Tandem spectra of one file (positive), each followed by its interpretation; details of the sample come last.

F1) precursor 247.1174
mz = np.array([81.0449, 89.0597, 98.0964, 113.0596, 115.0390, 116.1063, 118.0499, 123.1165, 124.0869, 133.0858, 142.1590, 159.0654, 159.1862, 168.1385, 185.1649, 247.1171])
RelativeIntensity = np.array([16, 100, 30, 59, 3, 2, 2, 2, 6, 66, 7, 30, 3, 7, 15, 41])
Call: Ion formula probably C11H19O6+. RT 128 s.
Candidates for C11H18O6 [M+H]+, with the chance of each: O=C1CCCC(=O)OCCOCCOCCO1 (in silico): 0.09 | CC1CC(=O)OCCOCCOCCOC1=O (in silico): 0.03 | none of these: 0.88
Fragment ions: 89.0597 C4H9O2+ | 113.0596 C6H9O2+ | 133.0858 C6H13O3+ | 159.0654 C7H11O4+ | 247.1171 C11H19O6+ precursor

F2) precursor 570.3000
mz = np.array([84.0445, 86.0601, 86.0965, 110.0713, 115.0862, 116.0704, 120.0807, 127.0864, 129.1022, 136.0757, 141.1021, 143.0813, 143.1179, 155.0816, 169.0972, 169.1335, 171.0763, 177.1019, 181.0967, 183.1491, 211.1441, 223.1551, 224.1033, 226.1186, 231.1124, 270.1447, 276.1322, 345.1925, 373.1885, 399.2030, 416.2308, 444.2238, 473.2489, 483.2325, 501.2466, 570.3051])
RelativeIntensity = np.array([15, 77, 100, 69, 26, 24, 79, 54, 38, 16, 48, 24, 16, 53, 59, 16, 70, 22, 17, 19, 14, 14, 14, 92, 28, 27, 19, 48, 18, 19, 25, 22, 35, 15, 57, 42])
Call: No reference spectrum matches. No formula scored well. By mass alone: 171.0763 C7H11N2O3+, 169.1335 C9H17N2O+, 169.0972 C8H13N2O2+, 155.0816 C7H11N2O2+, 143.1179 C7H15N2O+, 143.0813 C6H11N2O2+, 141.1021 C7H13N2O+, 136.0757 C8H10NO+, 129.1022 C6H13N2O+, 127.0864 C6H11N2O+, 120.0807 C8H10N+, 116.0704 C5H10NO2+, 115.0862 C5H11N2O+, 86.0965 C5H12N+, 86.0601 C4H8NO+, 84.0445 C4H6NO+. RT 130 s.

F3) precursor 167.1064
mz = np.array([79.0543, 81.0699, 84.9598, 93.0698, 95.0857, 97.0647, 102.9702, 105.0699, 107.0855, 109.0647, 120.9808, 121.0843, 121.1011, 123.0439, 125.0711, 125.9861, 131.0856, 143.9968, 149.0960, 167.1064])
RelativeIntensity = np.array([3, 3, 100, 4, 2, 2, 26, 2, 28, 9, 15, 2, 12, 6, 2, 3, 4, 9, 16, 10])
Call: C10H15O2+; most likely C10H14O2 as [M+H]+. No structure assigned. Much of the strong signal is not assigned to this ion. RT 133 s.

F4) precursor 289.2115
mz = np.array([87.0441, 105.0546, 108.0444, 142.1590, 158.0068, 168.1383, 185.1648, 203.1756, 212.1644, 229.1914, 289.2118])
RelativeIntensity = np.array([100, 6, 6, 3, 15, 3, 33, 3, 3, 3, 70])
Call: C14H29N2O4+; most likely C14H28N2O4 as [M+H]+. No structure assigned. RT 136 s.
Candidates for C14H28N2O4 [M+H]+, with the chance of each: CC(=O)OCCOC(=O)NCCCCCCCCCN (in silico): 0.16 | none of these: 0.84
Fragment ions: 87.0441 C4H7O2+ | 105.0546 C4H9O3+ | 108.0444 C6H6NO+ | 185.1648 C10H21N2O+ | 289.2118 C14H29N2O4+ precursor

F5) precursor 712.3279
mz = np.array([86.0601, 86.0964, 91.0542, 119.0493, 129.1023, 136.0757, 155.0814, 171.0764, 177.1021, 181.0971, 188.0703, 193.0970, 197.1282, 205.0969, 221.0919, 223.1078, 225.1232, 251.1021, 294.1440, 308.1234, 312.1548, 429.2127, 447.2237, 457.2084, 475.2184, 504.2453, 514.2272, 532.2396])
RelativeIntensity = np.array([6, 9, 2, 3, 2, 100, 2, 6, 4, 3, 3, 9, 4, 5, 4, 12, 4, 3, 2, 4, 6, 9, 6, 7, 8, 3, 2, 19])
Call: C34H46N7O10+; most likely C34H45N7O10 as [M+H]+. No structure assigned. RT 139 s.
Candidates for C34H45N7O10 [M+H]+, with the chance of each: CC(C)CC(NC(=O)C1CCC(=O)N1)C(=O)NC(CO)C(=O)NC(Cc1ccc(O)cc1)C(=O)NCC(=O)NC(Cc1ccc(O)cc1)C(N)=O (in silico): 0.11 | CCC(C)C(NC(=O)C1CCC(=O)N1)C(=O)NC(CO)C(=O)NC(Cc1ccc(O)cc1)C(=O)NCC(=O)NC(Cc1ccc(O)cc1)C(N)=O (in silico): 0.03 | none of these: 0.86
Fragment ions: 86.0601 C4H8NO+ | 86.0964 C5H12N+ | 136.0757 C8H10NO+ | 171.0764 C7H11N2O3+ | 193.0970 C10H13N2O2+ | 197.1282 C10H17N2O2+ | 205.0969 C11H13N2O2+ | 221.0919 C11H13N2O3+ | 223.1078 C11H15N2O3+ | 225.1232 C11H17N2O3+ | 312.1548 C14H22N3O5+ | 475.2184 C23H31N4O7+ | 532.2396 C25H34N5O8+

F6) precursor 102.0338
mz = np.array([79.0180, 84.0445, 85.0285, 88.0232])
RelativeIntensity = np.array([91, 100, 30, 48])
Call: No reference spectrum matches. No formula scored well. RT 124 s.

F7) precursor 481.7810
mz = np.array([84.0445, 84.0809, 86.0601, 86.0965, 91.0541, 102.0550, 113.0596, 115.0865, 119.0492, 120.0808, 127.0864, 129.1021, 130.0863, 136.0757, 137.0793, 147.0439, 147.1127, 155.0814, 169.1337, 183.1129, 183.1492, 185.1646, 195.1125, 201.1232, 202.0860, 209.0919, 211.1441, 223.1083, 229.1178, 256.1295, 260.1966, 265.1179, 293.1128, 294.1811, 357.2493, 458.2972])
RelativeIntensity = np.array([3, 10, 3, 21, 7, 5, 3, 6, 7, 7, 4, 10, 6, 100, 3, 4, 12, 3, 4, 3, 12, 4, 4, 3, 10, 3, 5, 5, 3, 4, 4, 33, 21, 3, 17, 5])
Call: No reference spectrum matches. No formula scored well. By mass alone: 147.1127 C6H15N2O2+, 136.0757 C8H10NO+, 130.0863 C6H12NO2+, 129.1021 C6H13N2O+, 120.0808 C8H10N+, 115.0865 C5H11N2O+, 91.0541 C7H7+, 86.0965 C5H12N+, 84.0809 C5H10N+. RT 137 s.

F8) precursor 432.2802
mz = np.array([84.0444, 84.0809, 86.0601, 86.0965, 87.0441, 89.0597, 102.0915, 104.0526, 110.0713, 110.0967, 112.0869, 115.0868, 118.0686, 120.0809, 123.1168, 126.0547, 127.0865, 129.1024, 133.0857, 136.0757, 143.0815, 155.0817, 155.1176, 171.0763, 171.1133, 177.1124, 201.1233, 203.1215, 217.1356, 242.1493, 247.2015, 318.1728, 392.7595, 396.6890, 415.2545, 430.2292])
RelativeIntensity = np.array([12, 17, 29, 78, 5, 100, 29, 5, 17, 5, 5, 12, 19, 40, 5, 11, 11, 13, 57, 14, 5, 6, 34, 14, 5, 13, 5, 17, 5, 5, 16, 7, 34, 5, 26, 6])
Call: Ion formula probably C18H42NO10+. RT 123 s.
Fragment ions: 87.0441 C4H7O2+ | 89.0597 C4H9O2+ | 123.1168 C9H15+ | 133.0857 C6H13O3+ | 177.1124 C8H17O4+ | 415.2545 C18H39O10+

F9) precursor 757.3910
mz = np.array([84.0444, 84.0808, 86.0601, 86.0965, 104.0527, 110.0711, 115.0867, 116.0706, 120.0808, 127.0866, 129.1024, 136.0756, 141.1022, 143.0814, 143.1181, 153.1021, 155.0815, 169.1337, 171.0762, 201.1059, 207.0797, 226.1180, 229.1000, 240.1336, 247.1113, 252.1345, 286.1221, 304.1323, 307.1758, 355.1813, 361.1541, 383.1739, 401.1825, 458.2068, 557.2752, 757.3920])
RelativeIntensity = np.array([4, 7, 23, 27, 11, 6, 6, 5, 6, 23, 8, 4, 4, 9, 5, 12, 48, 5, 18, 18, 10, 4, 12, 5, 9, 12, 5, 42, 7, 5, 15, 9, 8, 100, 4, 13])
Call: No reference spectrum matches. No formula scored well. By mass alone: 171.0762 C7H11N2O3+, 169.1337 C9H17N2O+, 155.0815 C7H11N2O2+, 153.1021 C8H13N2O+, 143.1181 C7H15N2O+, 143.0814 C6H11N2O2+, 129.1024 C6H13N2O+, 127.0866 C6H11N2O+, 120.0808 C8H10N+, 115.0867 C5H11N2O+, 110.0711 C5H8N3+, 86.0965 C5H12N+, 86.0601 C4H8NO+, 84.0808 C5H10N+. RT 137 s.

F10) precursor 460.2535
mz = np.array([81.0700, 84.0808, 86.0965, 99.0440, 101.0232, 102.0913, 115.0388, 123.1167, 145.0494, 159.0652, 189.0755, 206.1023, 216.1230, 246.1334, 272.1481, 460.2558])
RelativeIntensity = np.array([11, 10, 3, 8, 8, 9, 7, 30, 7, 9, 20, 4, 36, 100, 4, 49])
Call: C22H38NO9+; most likely C22H37NO9 as [M+H]+. No structure assigned. RT 126 s.
Candidates for C22H37NO9 [M+H]+, with the chance of each: COC(=O)CCC(=O)OC1CC(C)(C)N(CCOC(=O)CCC(=O)OCCO)C(C)(C)C1 (in silico): 0.20 | none of these: 0.80
Fragment ions: 81.0700 C6H9+ | 84.0808 C5H10N+ | 99.0440 C5H7O2+ | 101.0232 C4H5O3+ | 102.0913 C5H12NO+ | 115.0388 C5H7O3+ | 123.1167 C9H15+ | 145.0494 C6H9O4+ | 159.0652 C7H11O4+ | 189.0755 C8H13O5+ | 206.1023 C8H16NO5+ | 216.1230 C10H18NO4+ | 246.1334 C11H20NO5+ | 272.1481 C13H22NO5+ | 460.2558 C22H38NO9+ precursor

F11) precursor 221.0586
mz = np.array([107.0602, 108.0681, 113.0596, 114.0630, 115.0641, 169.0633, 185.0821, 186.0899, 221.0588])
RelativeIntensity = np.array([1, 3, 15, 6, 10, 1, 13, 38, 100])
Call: Ion formula probably C10H10ClN4+. RT 135 s.
Candidates for C10H9ClN4 [M+H]+, with the chance of each: 4-N-(6-chloropyridazin-3-yl)benzene-1,4-diamine, Nc1ccc(Nc2ccc(Cl)nn2)cc1: 0.12 | Nc1ccc(Nc2nccc(Cl)n2)cc1 (in silico): 0.03 | none of these: 0.85
Fragment ions: 185.0821 C10H9N4+ | 186.0899 C10H10N4+• | 221.0588 C10H10ClN4+ precursor

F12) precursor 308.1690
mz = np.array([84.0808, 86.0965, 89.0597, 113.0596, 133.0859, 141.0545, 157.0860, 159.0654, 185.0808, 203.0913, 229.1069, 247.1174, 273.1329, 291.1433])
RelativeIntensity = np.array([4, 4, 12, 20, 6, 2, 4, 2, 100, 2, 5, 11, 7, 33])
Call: Ion formula probably C13H26NO7+. A better scan would help confirm this. Much of the strong signal is not assigned to this ion. RT 137 s.

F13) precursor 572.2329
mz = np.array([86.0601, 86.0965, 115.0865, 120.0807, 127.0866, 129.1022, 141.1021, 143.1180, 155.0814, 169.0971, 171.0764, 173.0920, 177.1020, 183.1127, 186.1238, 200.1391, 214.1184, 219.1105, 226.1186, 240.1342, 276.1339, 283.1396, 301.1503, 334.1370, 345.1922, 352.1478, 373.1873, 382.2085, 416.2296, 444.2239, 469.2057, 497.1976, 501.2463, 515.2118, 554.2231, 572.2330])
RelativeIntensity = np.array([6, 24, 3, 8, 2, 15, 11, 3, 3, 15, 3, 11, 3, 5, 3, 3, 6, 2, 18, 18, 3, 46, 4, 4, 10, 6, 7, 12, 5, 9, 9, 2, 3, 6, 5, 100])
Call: C25H35N5NaO9+; most likely C25H35N5O9 as [M+Na]+. No structure assigned. RT 127 s.
Fragment ions: 86.0601 C4H8NO+ | 86.0965 C5H12N+ | 115.0865 C5H11N2O+ | 120.0807 C8H10N+ | 127.0866 C6H11N2O+ | 129.1022 C6H13N2O+ | 141.1021 C7H13N2O+ | 143.1180 C7H15N2O+ | 155.0814 C7H11N2O2+ | 169.0971 C8H13N2O2+ | 171.0764 C7H11N2O3+ | 173.0920 C7H13N2O3+ | 177.1020 C10H13N2O+ | 183.1127 C9H15N2O2+ | 186.1238 C8H16N3O2+ | 200.1391 C9H18N3O2+ | 214.1184 C9H16N3O3+ | 219.1105 C10H16N2NaO2+ | 226.1186 C10H16N3O3+ | 240.1342 C11H18N3O3+ | 276.1339 C14H18N3O3+ | 554.2231 C25H33N5NaO8+ | 572.2330 C25H35N5NaO9+ precursor

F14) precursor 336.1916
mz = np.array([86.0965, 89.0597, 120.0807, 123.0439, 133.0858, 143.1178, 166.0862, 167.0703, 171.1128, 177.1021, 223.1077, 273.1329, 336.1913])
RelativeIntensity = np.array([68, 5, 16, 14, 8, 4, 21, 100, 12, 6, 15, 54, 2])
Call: [M+H]+ of C17H25N3O4; a weak lead is Ile-Gly-Phe, CCC(C)C(N)C(=O)NCC(=O)NC(Cc1ccccc1)C(=O)O or something close to it. A better scan would help confirm this. RT 130 s.
Candidates for C17H25N3O4 [M+H]+, with the chance of each: Ile-Gly-Phe, CCC(C)C(N)C(=O)NCC(=O)NC(Cc1ccccc1)C(=O)O: 0.53 | Leu-Gly-Phe, CC(C)CC(N)C(=O)NCC(=O)NC(Cc1ccccc1)C(=O)O: 0.14 | none of these: 0.33
Fragment ions: 86.0965 C5H12N+ | 120.0807 C8H10N+ | 123.0439 C7H7O2+ | 166.0862 C9H12NO2+ | 167.0703 C9H11O3+ | 171.1128 C8H15N2O2+ | 177.1021 C10H13N2O+ | 223.1077 C11H15N2O3+ | 336.1913 C17H26N3O4+ precursor

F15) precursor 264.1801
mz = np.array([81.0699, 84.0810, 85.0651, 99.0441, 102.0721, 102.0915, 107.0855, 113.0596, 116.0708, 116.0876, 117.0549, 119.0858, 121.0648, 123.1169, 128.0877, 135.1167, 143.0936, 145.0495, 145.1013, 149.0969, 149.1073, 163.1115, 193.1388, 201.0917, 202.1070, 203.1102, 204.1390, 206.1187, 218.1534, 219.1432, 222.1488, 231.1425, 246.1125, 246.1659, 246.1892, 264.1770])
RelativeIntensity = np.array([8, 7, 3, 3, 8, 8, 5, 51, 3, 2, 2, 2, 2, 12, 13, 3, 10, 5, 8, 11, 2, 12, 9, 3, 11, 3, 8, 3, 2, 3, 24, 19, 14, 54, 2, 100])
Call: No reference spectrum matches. No formula scored well. By mass alone: 145.1013 C11H13+, 123.1169 C9H15+, 116.0708 C5H10NO2+, 102.0915 C5H12NO+, 85.0651 C5H9O+, 84.0810 C5H10N+, 81.0699 C6H9+. RT 138 s.

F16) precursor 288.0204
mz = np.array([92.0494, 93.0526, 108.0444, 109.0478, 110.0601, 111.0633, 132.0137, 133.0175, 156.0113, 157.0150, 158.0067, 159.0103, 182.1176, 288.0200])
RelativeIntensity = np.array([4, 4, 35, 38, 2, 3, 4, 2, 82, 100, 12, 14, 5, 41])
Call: [M+H]+ of C10H10ClN3O3S, probably Cc1onc(NS(=O)(=O)c2ccc(N)cc2)c1Cl. RT 136 s.
Candidates for C10H10ClN3O3S [M+H]+, with the chance of each: Cc1onc(NS(=O)(=O)c2ccc(N)cc2)c1Cl: 0.73 | none of these: 0.27
Fragment ions: 92.0494 C6H6N+ | 108.0444 C6H6NO+ | 156.0113 C6H6NO2S+ | 159.0103 C6H7O3S+ | 288.0200 C10H11ClN3O3S+ precursor

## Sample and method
Species: Homo sapiens
Acquired on: Q Exactive
Study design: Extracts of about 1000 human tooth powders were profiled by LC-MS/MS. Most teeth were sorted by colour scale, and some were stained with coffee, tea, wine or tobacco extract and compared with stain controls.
Material: tooth powder
Clinical group: no disease reported
Extract: methanol-water (1:1)
Method: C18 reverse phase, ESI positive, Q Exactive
Dataset: phase2 1000 teeth
